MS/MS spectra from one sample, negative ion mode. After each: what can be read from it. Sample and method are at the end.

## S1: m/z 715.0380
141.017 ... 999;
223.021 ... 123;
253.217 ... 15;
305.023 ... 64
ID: Likely salt cluster ion: C18H27O18Na8-. Confidence 0.65. Retention 549 s. Collision energy 77.

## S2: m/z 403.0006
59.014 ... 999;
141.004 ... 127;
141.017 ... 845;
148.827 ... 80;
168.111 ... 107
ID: Likely salt cluster ion: C10H15O10Na3K-. Confidence 0.96. Retention 549 s. Collision energy 77.

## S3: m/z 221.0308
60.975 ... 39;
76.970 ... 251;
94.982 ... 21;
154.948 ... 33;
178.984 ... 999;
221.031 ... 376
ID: Likely inorganic or metal-containing ion. Confidence 0.80. Retention 549 s. Collision energy 77.

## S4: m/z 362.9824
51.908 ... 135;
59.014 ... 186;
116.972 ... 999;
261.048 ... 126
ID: Likely inorganic or metal-containing ion. Confidence 0.65. Retention 550 s. Collision energy 77.

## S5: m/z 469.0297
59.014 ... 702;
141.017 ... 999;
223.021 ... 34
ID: Likely salt cluster ion: C12H18O12Na5-. Confidence 0.92. Retention 550 s. Collision energy 77.

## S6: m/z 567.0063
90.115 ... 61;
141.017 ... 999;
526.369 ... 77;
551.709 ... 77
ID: Likely salt cluster ion: C12H21O16PNa5-. A better scan would help confirm this. Confidence 0.74. Retention 550 s. Collision energy 77.

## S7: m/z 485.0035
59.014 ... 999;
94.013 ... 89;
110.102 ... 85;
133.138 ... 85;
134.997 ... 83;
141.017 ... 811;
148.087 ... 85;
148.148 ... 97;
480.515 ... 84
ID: Likely salt cluster ion: C12H18O12Na4K-. A better scan would help confirm this. Confidence 0.80. Retention 551 s. Collision energy 77.

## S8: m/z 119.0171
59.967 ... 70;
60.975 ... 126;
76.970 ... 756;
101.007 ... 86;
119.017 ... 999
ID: Best ion formula, uncertain: C4H7O2S-. Class: Sulfonyls. Confidence 0.51. Retention 551 s. Collision energy 77.
Annotated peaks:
  60.975 CHOS- loss of C3H6O
  76.970 CHO2S- loss of C3H6
  101.007 C4H5OS- loss of H2O
  119.017 precursor

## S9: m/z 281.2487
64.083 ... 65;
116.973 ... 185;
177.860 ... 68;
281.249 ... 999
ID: Best ion formula, uncertain: C18H33O2-. Retention 551 s. Collision energy 77.

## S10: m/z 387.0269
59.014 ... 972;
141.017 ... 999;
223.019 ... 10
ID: Likely salt cluster ion: C10H15O10Na4-. Confidence 0.86. Retention 551 s. Collision energy 77.

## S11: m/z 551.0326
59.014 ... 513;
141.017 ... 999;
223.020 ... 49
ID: Likely salt cluster ion: C14H21O14Na6-. Confidence 0.94. Retention 551 s. Collision energy 77.

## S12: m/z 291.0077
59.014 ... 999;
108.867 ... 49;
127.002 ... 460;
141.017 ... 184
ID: The ion is C7H14Cl2N2O4P-. A better scan would help confirm this. Retention 551 s. Collision energy 77.

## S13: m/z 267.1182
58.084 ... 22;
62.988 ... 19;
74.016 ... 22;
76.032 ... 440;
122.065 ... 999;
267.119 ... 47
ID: Ranked ion formulas (unconfirmed): C13H19N2O2S- (79% of fragment height). Retention 551 s. Collision energy 77.

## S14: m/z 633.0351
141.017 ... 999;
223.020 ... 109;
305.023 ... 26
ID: Likely salt cluster ion: C16H24O16Na7-. Confidence 0.73. Retention 552 s. Collision energy 77.

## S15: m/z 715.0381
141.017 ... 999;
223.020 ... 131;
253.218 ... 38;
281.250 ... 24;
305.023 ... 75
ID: Likely salt cluster ion: C18H27O18Na8-. Confidence 0.65. Retention 553 s. Collision energy 77.

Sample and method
Sample origin: Escherichia coli
Mass spectrometer: Thermo Orbitrap Exploris 240
Strain: clinical isolate
Time: 0 h
Material: bacterial cell pellet
Dose: 4x MIC
Project: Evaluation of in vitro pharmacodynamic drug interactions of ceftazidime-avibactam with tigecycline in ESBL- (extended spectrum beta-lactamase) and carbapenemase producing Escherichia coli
